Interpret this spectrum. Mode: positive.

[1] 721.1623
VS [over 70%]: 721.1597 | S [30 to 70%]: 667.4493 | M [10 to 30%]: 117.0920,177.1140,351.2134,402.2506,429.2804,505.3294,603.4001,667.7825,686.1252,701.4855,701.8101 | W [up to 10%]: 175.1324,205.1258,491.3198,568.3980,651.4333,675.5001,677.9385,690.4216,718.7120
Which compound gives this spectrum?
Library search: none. Formula: undetermined. Neutral losses: H2O + NH3 to 686.1252. Fragments with one fitting formula: 117.0920 C6H13O2+. Observed at 14.1 min.

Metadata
Species: Homo sapiens
MS platform: maXis
Method: aqueous extract, maXis
Material: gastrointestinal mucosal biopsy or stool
Study: Human dataset
MassIVE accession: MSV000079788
